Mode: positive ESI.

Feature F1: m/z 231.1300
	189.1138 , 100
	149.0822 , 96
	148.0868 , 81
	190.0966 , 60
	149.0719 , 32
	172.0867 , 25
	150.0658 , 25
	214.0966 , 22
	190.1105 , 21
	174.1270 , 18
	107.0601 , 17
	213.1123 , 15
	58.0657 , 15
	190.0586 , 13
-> No annotation. tR 9.0 min.

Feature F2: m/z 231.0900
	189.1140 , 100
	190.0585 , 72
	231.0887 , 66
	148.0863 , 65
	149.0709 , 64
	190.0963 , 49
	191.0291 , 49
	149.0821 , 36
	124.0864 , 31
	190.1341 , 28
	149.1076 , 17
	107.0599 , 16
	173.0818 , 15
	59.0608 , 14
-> Unknown. tR 11.7 min.

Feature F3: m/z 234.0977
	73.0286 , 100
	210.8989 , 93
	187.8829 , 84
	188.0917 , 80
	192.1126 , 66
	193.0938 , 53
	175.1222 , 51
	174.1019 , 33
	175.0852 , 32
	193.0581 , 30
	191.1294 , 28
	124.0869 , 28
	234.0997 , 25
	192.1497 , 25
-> Tentative composition C9H16NO6+. A better scan would help confirm this. tR 11.8 min.

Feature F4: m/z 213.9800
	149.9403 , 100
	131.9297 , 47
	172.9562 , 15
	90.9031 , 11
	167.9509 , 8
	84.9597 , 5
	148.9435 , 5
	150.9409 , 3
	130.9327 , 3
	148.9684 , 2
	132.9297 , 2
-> Reads as inorganic or metal-containing ion. tR 11.9 min.

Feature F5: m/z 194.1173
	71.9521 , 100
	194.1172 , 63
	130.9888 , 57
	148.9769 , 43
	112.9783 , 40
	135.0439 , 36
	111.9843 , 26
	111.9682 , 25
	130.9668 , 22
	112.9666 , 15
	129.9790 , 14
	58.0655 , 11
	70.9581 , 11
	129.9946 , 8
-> Tentative composition C11H16NO2+. A better scan would help confirm this. Much of the strong signal is not assigned to this ion. tR 12.0 min.

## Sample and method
Source given for the study: food fermentation metagenome
Mass spectrometer: Q Exactive
Preparation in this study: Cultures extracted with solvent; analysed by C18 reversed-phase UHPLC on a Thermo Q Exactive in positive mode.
Study design: Untargeted metabolomics of cheese-associated microbial cultures, including bacterial and fungal isolates grown alone and in co-culture with E. coli strains. The design includes monocultures and pairwise co-cultures plus solvent, wash and standard runs.
Sample: method: C18 RP-UHPLC positive, Q Exactive
Title: cheese cultures - Jan 2018
Accession: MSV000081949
